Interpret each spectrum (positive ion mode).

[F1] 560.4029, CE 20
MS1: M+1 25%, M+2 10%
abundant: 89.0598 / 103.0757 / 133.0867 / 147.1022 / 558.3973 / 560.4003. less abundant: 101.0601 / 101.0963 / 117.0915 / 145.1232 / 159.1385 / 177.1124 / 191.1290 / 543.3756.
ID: C26H58NO11+; most likely C26H54O11 as [M+NH4]+. No structure assigned. Class: Organooxygen compounds. A better scan would help confirm this. Estimated probability 0.92. Retention 2.1 min.
Assigned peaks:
89.0598 C4H9O2+
101.0601 C5H9O2+
101.0963 C6H13O+
103.0757 C5H11O2+
117.0915 C6H13O2+
133.0867 C6H13O3+
145.1232 C8H17O2+
147.1022 C7H15O3+
159.1385 C9H19O2+
177.1124 C8H17O4+
191.1290 C9H19O4+
543.3756 C26H55O11+ loss of NH3
560.4003 C26H58NO11+ precursor

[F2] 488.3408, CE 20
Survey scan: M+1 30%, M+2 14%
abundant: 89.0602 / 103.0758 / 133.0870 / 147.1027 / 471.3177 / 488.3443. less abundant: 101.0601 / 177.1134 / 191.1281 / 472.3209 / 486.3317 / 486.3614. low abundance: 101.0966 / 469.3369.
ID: C22H50NO10+; most likely C22H46O10 as [M+NH4]+. No structure assigned. Estimated probability 0.89. Retention 2.1 min.
Assigned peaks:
89.0602 C4H9O2+
101.0601 C5H9O2+
101.0966 C6H13O+
103.0758 C5H11O2+
133.0870 C6H13O3+
147.1027 C7H15O3+
177.1134 C8H17O4+
191.1281 C9H19O4+
471.3177 C22H47O10+ loss of NH3
488.3443 C22H50NO10+ precursor

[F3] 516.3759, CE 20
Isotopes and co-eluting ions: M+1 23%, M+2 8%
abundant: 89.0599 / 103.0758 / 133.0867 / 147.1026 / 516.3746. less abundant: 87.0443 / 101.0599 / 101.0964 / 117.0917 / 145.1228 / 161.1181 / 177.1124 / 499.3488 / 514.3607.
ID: Best ion formula, uncertain: C24H54NO10+. This spectrum alone may not be enough to confirm it. Estimated probability 0.76. Retention 2.1 min.
Assigned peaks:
87.0443 C4H7O2+
89.0599 C4H9O2+
101.0599 C5H9O2+
101.0964 C6H13O+
103.0758 C5H11O2+
117.0917 C6H13O2+
133.0867 C6H13O3+
145.1228 C8H17O2+
147.1026 C7H15O3+
161.1181 C8H17O3+
177.1124 C8H17O4+
499.3488 C24H51O10+ loss of NH3
516.3746 C24H54NO10+ precursor

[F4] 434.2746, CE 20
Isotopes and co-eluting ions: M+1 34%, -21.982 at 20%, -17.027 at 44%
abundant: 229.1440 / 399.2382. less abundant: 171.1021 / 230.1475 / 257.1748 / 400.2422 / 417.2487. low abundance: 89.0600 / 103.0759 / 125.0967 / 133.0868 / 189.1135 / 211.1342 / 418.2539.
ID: C21H40NO8+; most likely C21H36O8 as [M+NH4]+. No structure assigned. Estimated probability 0.99. Retention 2.2 min.
Assigned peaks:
89.0600 C4H9O2+
125.0967 C8H13O+
133.0868 C6H13O3+
171.1021 C9H15O3+
189.1135 C9H17O4+
211.1342 C12H19O3+
229.1440 C12H21O4+
257.1748 C14H25O4+ loss of C7H15NO4
399.2382 C21H35O7+ loss of H2O + NH3
417.2487 C21H37O8+ loss of NH3
Possible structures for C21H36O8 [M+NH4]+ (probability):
7% 9-[2-(8-carboxyoctanoyloxy)propoxy]-9-oxononanoic acid, CC(COC(=O)CCCCCCCC(=O)O)OC(=O)CCCCCCCC(=O)O
5% CC(C)(COC(=O)CCCCCCCC(=O)O)COC(=O)CCCCCC(=O)O (in silico)
88% other

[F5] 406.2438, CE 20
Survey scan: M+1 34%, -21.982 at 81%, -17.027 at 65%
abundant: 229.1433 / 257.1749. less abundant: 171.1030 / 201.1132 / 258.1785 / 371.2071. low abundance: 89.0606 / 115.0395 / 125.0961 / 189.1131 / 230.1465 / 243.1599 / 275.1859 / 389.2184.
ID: Best ion formula, uncertain: C19H36NO8+. Estimated probability 0.59. Retention 2.3 min.
Assigned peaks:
89.0606 C4H9O2+
115.0395 C5H7O3+
125.0961 C8H13O+
171.1030 C9H15O3+
189.1131 C9H17O4+
201.1132 C10H17O4+
229.1433 C12H21O4+ loss of C7H15NO4
243.1599 C13H23O4+ loss of C6H13NO4
257.1749 C14H25O4+ loss of C5H11NO4
275.1859 C14H27O5+ loss of C5H9NO3
371.2071 C19H31O7+ loss of H2O + NH3
389.2184 C19H33O8+ loss of NH3
Possible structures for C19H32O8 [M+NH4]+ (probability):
20% CC(C)(COC(=O)CCCCCCCC(=O)O)COC(=O)CCCC(=O)O (in silico)
80% other

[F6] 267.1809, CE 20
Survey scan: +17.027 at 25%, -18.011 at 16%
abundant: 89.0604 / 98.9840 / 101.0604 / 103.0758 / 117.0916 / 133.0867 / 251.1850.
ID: C12H27O6+; most likely C12H26O6 as [M+H]+. No structure assigned. Estimated probability 0.76. Retention 2.3 min.
Assigned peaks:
89.0604 C4H9O2+ loss of C8H18O4
101.0604 C5H9O2+ loss of C7H18O4
103.0758 C5H11O2+ loss of C7H16O4
117.0916 C6H13O2+ loss of C6H14O4
133.0867 C6H13O3+ loss of C6H14O3

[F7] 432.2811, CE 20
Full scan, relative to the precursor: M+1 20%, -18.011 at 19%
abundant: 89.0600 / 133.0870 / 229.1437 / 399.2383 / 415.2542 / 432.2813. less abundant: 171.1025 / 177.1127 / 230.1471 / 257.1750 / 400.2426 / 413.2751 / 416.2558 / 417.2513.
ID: [M+NH4]+ of C18H38O10, probably Nonaethylene glycol, OCCOCCOCCOCCOCCOCCOCCOCCOCCO. Estimated probability 0.77. Retention 2.4 min.
Assigned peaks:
89.0600 C4H9O2+ (piece *CCOCCO)
133.0870 C6H13O3+ (piece *CCOCCOCCO)
171.1025 C9H15O3+
177.1127 C8H17O4+ (piece *CCOCCOCCOCCO)
229.1437 C12H21O4+
415.2542 C18H39O10+ loss of NH3
432.2813 C18H42NO10+ precursor
Possible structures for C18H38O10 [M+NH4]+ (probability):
77% Nonaethylene glycol, OCCOCCOCCOCCOCCOCCOCCOCCOCCO
23% other

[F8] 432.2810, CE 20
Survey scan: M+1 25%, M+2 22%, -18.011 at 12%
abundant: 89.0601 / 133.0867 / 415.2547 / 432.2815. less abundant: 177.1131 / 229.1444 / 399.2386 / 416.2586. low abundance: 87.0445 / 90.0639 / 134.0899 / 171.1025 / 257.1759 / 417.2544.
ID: [M+NH4]+ of C18H38O10, probably Nonaethylene glycol, OCCOCCOCCOCCOCCOCCOCCOCCOCCO. Estimated probability 0.84. Retention 2.5 min.
Assigned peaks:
87.0445 C4H7O2+
89.0601 C4H9O2+ (piece *CCOCCO)
133.0867 C6H13O3+ (piece *CCOCCOCCO)
177.1131 C8H17O4+ (piece *CCOCCOCCOCCO)
229.1444 C12H21O4+
415.2547 C18H39O10+ loss of NH3
432.2815 C18H42NO10+ precursor
Possible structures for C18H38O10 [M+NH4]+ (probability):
84% Nonaethylene glycol, OCCOCCOCCOCCOCCOCCOCCOCCOCCO
16% other

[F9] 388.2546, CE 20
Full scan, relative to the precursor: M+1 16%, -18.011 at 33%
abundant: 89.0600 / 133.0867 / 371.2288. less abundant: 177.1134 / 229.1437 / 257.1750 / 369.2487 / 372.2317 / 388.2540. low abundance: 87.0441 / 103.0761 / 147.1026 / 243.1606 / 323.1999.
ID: [M+NH4]+ of C16H34O9, probably Octaethylene glycol, OCCOCCOCCOCCOCCOCCOCCOCCO. Estimated probability 0.88. Retention 2.5 min.
Assigned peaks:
87.0441 C4H7O2+
89.0600 C4H9O2+ (piece *CCOCCO)
103.0761 C5H11O2+
133.0867 C6H13O3+ (piece *CCOCCOCCO)
147.1026 C7H15O3+
177.1134 C8H17O4+ (piece *CCOCCOCCOCCO)
243.1606 C13H23O4+ loss of C3H15NO5
257.1750 C14H25O4+ loss of C2H13NO5
371.2288 C16H35O9+ loss of NH3
388.2540 C16H38NO9+ precursor
Possible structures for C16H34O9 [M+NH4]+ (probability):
88% Octaethylene glycol, OCCOCCOCCOCCOCCOCCOCCOCCO
12% other

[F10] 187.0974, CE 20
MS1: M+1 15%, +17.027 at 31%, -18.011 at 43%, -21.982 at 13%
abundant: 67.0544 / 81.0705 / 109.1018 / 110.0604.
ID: C9H15O4+; most likely C9H14O4 as [M+H]+. No structure assigned. A better scan would help confirm this. Estimated probability 0.88. Retention 2.6 min.
Assigned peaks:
67.0544 C5H7+ loss of C4H8O4
81.0705 C6H9+ loss of C3H6O4
109.1018 C8H13+ loss of CH2O4

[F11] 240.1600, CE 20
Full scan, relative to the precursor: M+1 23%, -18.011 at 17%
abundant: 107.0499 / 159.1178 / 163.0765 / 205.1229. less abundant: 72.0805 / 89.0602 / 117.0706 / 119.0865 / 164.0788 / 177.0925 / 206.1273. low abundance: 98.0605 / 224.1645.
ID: [M+NH4]+ of C13H18O3, probably 2-Hydroxyibuprofen, CC(C(=O)O)c1ccc(CC(C)(C)O)cc1. Estimated probability 0.80. Retention 2.7 min.
Assigned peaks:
107.0499 C7H7O+ loss of C6H15NO2
117.0706 C9H9+ loss of C4H13NO3
119.0865 C9H11+ loss of C4H11NO3
159.1178 C12H15+ loss of CH7NO3
163.0765 C10H11O2+ (piece *Cc1ccc(C(C)C(=O)O)cc1)
177.0925 C11H13O2+ loss of C2H9NO
205.1229 C13H17O2+ loss of H2O + NH3
Possible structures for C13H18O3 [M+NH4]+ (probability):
80% 2-Hydroxyibuprofen, CC(C(=O)O)c1ccc(CC(C)(C)O)cc1
20% other

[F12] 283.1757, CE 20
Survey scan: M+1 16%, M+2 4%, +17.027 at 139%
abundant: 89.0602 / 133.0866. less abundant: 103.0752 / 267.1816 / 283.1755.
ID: [M+H]+ of C12H26O7, probably Hexaethylene glycol, OCCOCCOCCOCCOCCOCCO. Estimated probability 0.74. Retention 2.7 min.
Assigned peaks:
89.0602 C4H9O2+ (piece *CCOCCO)
103.0752 C5H11O2+ loss of C7H16O5
133.0866 C6H13O3+ (piece *CCOCCOCCO)
283.1755 C12H27O7+ precursor
Possible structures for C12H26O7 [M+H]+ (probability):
74% Hexaethylene glycol, OCCOCCOCCOCCOCCOCCO
12% COCCOCCOCCOCCOCCOCO
14% other

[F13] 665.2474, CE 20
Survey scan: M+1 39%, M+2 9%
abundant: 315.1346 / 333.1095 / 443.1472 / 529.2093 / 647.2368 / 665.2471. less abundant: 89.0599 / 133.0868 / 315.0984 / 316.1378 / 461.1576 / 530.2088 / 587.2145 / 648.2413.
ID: Neutral losses: H2O to 647.2368. Fragments with one fitting formula: 89.0599 C4H9O2+. Commonly read as 89.0599 (polyethylene glycol unit), though other structures fit. Formula candidates: C33H37N4O11+, score 0.19; C38H37N2O9+, score 0.08. Retention 2.7 min.

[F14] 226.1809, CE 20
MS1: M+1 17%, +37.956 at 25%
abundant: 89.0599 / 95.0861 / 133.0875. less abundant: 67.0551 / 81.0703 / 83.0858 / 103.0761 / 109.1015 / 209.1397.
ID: Best ion formula, uncertain: C13H24NO2+. Estimated probability 0.69. Retention 2.7 min.
Assigned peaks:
67.0551 C5H7+ loss of C8H17NO2
81.0703 C6H9+ loss of C7H15NO2
83.0858 C6H11+ loss of C7H13NO2
95.0861 C7H11+ loss of C6H13NO2
103.0761 C5H11O2+ loss of C8H13N
109.1015 C8H13+ loss of C5H11NO2

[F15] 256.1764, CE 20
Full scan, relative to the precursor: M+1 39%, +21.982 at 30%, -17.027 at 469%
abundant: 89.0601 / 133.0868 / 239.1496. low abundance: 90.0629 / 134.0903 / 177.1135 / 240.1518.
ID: Neutral losses: NH3 to 239.1496. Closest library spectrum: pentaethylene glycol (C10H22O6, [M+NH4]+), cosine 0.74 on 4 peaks; too weak to name it. Retention 2.7 min.

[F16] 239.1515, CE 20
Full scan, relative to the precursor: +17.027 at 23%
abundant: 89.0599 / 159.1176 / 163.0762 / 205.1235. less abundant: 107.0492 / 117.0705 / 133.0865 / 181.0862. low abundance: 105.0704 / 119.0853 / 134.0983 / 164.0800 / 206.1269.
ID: [M+H]+ of C10H22O6, probably pentaethylene glycol, OCCOCCOCCOCCOCCO. Class: Organooxygen compounds. A better scan would help confirm this. Estimated probability 0.78. Retention 2.9 min.
Assigned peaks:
89.0599 C4H9O2+ (piece *CCOCCO)
105.0704 C8H9+ loss of C2H14O6
107.0492 C7H7O+ loss of C3H16O5
117.0705 C9H9+ loss of CH14O6
119.0853 C9H11+ loss of CH12O6
133.0865 C6H13O3+ (piece *CCOCCOCCO)
Possible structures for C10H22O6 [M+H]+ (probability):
78% pentaethylene glycol, OCCOCCOCCOCCOCCO
22% other

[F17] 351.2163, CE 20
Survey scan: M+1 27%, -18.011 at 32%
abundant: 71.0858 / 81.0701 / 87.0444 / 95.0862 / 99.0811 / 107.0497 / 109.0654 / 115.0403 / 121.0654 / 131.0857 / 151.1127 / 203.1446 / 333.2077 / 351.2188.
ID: C20H31O5+; most likely C20H30O5 as [M+H]+. No structure assigned. Estimated probability 0.79. Retention 3.0 min.
Assigned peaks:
71.0858 C5H11+
81.0701 C6H9+
87.0444 C4H7O2+
95.0862 C7H11+
99.0811 C6H11O+
107.0497 C7H7O+
109.0654 C7H9O+
115.0403 C5H7O3+
121.0654 C8H9O+
131.0857 C10H11+
151.1127 C10H15O+
203.1446 C14H19O+ loss of C6H12O4
333.2077 C20H29O4+ loss of H2O
351.2188 C20H31O5+ precursor

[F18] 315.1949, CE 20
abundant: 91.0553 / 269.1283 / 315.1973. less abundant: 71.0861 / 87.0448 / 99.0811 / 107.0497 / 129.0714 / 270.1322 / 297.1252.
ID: Best ion formula, uncertain: C20H27O3+. A better scan would help confirm this. The spectrum may be mixed. Retention 3.0 min.

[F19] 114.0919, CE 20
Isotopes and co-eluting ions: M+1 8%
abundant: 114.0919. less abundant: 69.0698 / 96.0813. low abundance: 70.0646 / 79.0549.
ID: C6H12NO+; most likely C6H11NO as [M+H]+. No structure assigned. Estimated probability 0.79. Retention 3.0 min.
Assigned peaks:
69.0698 C5H9+ loss of CH3NO
70.0646 C4H8N+ loss of C2H4O
79.0549 C6H7+ loss of H2O + NH3
96.0813 C6H10N+ loss of H2O
114.0919 C6H12NO+ precursor
Possible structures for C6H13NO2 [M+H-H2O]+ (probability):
8% Aminocaproic acid, NCCCCCC(=O)O
3% Leucine, CC(C)CC(N)C(=O)O
89% other

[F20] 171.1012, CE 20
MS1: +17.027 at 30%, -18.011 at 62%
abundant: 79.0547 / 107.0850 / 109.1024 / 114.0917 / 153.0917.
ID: Best ion formula, uncertain: C9H15O3+. A better scan would help confirm this. Estimated probability 0.74. Retention 3.0 min.
Assigned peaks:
79.0547 C6H7+ loss of C3H8O3
107.0850 C8H11+ loss of CH2O2 + H2O
109.1024 C8H13+ loss of CH2O3
153.0917 C9H13O2+ loss of H2O

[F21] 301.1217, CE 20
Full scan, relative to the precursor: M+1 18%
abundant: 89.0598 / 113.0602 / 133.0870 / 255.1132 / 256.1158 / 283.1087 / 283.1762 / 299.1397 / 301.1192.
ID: The ion is C16H17N2O4+. A better scan would help confirm this. Estimated probability 0.95. Retention 3.1 min.
Assigned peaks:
113.0602 C6H9O2+ loss of C10H8N2O2
255.1132 C15H15N2O2+ loss of CH2O2
283.1087 C16H15N2O3+ loss of H2O
301.1192 C16H17N2O4+ precursor

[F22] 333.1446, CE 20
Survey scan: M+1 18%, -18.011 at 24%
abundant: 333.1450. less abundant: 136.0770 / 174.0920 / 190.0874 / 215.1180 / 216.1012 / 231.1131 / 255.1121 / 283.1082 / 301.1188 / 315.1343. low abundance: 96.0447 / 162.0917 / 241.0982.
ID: Best ion formula, uncertain: C17H21N2O5+. Estimated probability 0.78. Retention 3.2 min.
Assigned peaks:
96.0447 C5H6NO+
136.0770 C8H10NO+ loss of C9H11NO4
162.0917 C10H12NO+ loss of C7H9NO4
174.0920 C11H12NO+ loss of C6H9NO4
190.0874 C11H12NO2+ loss of C6H9NO3
215.1180 C13H15N2O+ loss of C4H6O4
216.1012 C13H14NO2+ loss of C4H7NO3
231.1131 C13H15N2O2+ loss of C4H6O3
241.0982 C14H13N2O2+ loss of C3H8O3
255.1121 C15H15N2O2+ loss of C2H6O3
283.1082 C16H15N2O3+ loss of CH6O2
301.1188 C16H17N2O4+ loss of CH4O
315.1343 C17H19N2O4+ loss of H2O
333.1450 C17H21N2O5+ precursor

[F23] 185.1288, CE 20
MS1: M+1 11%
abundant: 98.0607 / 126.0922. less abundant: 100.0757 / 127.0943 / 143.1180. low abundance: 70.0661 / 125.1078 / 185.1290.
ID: [M+H]+ of C9H16N2O2, probably N-[3-(2-oxopyrrolidin-1-yl)propyl]acetamide, CC(=O)NCCCN1CCCC1=O. Estimated probability 0.78. Retention 3.2 min.
Assigned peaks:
70.0661 C4H8N+ pyrrolinium (proline/pyrrolidine immonium)
98.0607 C5H8NO+ loss of C4H9NO
100.0757 C5H10NO+ loss of C4H7NO
125.1078 C7H13N2+ loss of C2H4O2
126.0922 C7H12NO+ (piece *CCCN1CCCC1=O)
143.1180 C7H15N2O+ loss of C2H2O
185.1290 C9H17N2O2+ precursor
Possible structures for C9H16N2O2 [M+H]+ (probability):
78% N-[3-(2-oxopyrrolidin-1-yl)propyl]acetamide, CC(=O)NCCCN1CCCC1=O
22% other

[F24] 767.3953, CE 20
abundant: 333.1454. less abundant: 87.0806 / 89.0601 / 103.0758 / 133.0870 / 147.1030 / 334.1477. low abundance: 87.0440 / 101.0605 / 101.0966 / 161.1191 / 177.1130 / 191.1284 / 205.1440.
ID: Fragments with one fitting formula: 89.0601 C4H9O2+, 87.0440 C4H7O2+. Commonly read as 89.0601 (polyethylene glycol unit), though other structures fit. The spectrum may be mixed. Retention 3.2 min.

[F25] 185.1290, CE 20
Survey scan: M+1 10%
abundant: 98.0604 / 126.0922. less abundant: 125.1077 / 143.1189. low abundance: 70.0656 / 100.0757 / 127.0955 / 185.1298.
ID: [M+H]+ of C9H16N2O2, probably N-[3-(2-oxopyrrolidin-1-yl)propyl]acetamide, CC(=O)NCCCN1CCCC1=O. Estimated probability 0.78. Retention 3.3 min.
Assigned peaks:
70.0656 C4H8N+ pyrrolinium (proline/pyrrolidine immonium)
98.0604 C5H8NO+ loss of C4H9NO
100.0757 C5H10NO+ loss of C4H7NO
125.1077 C7H13N2+ loss of C2H4O2
126.0922 C7H12NO+ (piece *CCCN1CCCC1=O)
143.1189 C7H15N2O+ loss of C2H2O
185.1298 C9H17N2O2+ precursor
Possible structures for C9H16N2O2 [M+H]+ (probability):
78% N-[3-(2-oxopyrrolidin-1-yl)propyl]acetamide, CC(=O)NCCCN1CCCC1=O
22% other

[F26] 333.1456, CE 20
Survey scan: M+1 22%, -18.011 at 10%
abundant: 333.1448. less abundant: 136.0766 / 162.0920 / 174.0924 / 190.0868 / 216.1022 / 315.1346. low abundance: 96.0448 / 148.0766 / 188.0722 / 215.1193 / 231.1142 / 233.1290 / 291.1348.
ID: Best ion formula, uncertain: C17H21N2O5+. Estimated probability 0.88. Retention 3.3 min.
Assigned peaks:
96.0448 C5H6NO+
136.0766 C8H10NO+ loss of C9H11NO4
148.0766 C9H10NO+ loss of C8H11NO4
162.0920 C10H12NO+ loss of C7H9NO4
174.0924 C11H12NO+ loss of C6H9NO4
188.0722 C11H10NO2+ loss of C6H11NO3
190.0868 C11H12NO2+ loss of C6H9NO3
215.1193 C13H15N2O+ loss of C4H6O4
216.1022 C13H14NO2+ loss of C4H7NO3
231.1142 C13H15N2O2+ loss of C4H6O3
233.1290 C13H17N2O2+ loss of C4H4O3
291.1348 C15H19N2O4+ loss of C2H2O
315.1346 C17H19N2O4+ loss of H2O
333.1448 C17H21N2O5+ precursor

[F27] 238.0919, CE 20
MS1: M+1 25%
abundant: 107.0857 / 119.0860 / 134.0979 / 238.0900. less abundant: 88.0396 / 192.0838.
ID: C12H16NO2S+; most likely C12H15NO2S as [M+H]+. No structure assigned. A better scan would help confirm this. Estimated probability 0.93. Retention 3.3 min.
Assigned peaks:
88.0396 C3H6NO2+ loss of C9H10S
107.0857 C8H11+ loss of C4H5NO2S
119.0860 C9H11+ loss of C3H5NO2S
134.0979 C9H12N+ loss of C3H4O2S
192.0838 C11H14NS+ loss of CH2O2
238.0900 C12H16NO2S+ precursor
Possible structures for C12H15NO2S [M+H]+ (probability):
28% 2-(3,5-dimethylphenyl)-1,3-thiazolidine-4-carboxylic acid, Cc1cc(C)cc(C2NC(C(=O)O)CS2)c1
24% 2-(3,4-dimethylphenyl)-1,3-thiazolidine-4-carboxylic acid, Cc1ccc(C2NC(C(=O)O)CS2)cc1C
3% 2-(2,5-dimethylphenyl)-1,3-thiazolidine-4-carboxylic acid, Cc1ccc(C)c(C2NC(C(=O)O)CS2)c1
45% other

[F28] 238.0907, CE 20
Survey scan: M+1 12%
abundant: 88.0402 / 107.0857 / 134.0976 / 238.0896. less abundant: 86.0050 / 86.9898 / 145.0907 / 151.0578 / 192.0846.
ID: [M+H]+ of C12H15NO2S; a weak lead is 2-(3,4-dimethylphenyl)-1,3-thiazolidine-4-carboxylic acid, Cc1ccc(C2NC(C(=O)O)CS2)cc1C or something close to it. Class: Carboxylic acids and derivatives. Estimated probability 0.51. Retention 3.3 min.
Assigned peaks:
86.0050 C3H4NS+ loss of C9H12O2
86.9898 C3H3OS+ loss of C9H13NO
88.0402 C3H6NO2+ loss of C9H10S
107.0857 C8H11+ loss of C4H5NO2S
134.0976 C9H12N+ loss of C3H4O2S
151.0578 C9H11S+ loss of C3H5NO2
192.0846 C11H14NS+ loss of CH2O2
238.0896 C12H16NO2S+ precursor
Possible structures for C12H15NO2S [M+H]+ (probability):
30% 2-(3,5-dimethylphenyl)-1,3-thiazolidine-4-carboxylic acid, Cc1cc(C)cc(C2NC(C(=O)O)CS2)c1
27% 2-(3,4-dimethylphenyl)-1,3-thiazolidine-4-carboxylic acid, Cc1ccc(C2NC(C(=O)O)CS2)cc1C
3% 2-(2,5-dimethylphenyl)-1,3-thiazolidine-4-carboxylic acid, Cc1ccc(C)c(C2NC(C(=O)O)CS2)c1
40% other

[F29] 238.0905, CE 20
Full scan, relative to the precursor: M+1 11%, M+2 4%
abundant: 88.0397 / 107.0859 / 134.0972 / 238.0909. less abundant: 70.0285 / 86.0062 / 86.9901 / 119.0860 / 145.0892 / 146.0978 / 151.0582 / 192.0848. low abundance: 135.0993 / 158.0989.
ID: [M+H]+ of C12H15NO2S; a weak lead is 2-(3,4-dimethylphenyl)-1,3-thiazolidine-4-carboxylic acid, Cc1ccc(C2NC(C(=O)O)CS2)cc1C or something close to it. Estimated probability 0.51. Retention 3.4 min.
Assigned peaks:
70.0285 C3H4NO+ loss of C9H12OS
86.0062 C3H4NS+ loss of C9H12O2
86.9901 C3H3OS+ loss of C9H13NO
88.0397 C3H6NO2+ loss of C9H10S
107.0859 C8H11+ loss of C4H5NO2S
119.0860 C9H11+ loss of C3H5NO2S
134.0972 C9H12N+ loss of C3H4O2S
146.0978 C10H12N+ loss of C2H4O2S
151.0582 C9H11S+ loss of C3H5NO2
192.0848 C11H14NS+ loss of CH2O2
238.0909 C12H16NO2S+ precursor
Possible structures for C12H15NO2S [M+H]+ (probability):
30% 2-(3,5-dimethylphenyl)-1,3-thiazolidine-4-carboxylic acid, Cc1cc(C)cc(C2NC(C(=O)O)CS2)c1
27% 2-(3,4-dimethylphenyl)-1,3-thiazolidine-4-carboxylic acid, Cc1ccc(C2NC(C(=O)O)CS2)cc1C
3% 2-(2,5-dimethylphenyl)-1,3-thiazolidine-4-carboxylic acid, Cc1ccc(C)c(C2NC(C(=O)O)CS2)c1
40% other

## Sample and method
Source: Homo sapiens
Acquired on: Bruker Impact II QqTOF
Method: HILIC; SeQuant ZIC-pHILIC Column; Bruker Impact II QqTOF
Material: serum
Clinical group: compensated NAFLD-related cirrhosis
Sample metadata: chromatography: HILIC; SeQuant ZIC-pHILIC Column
Study: Cirrhosis-related metabolomics study
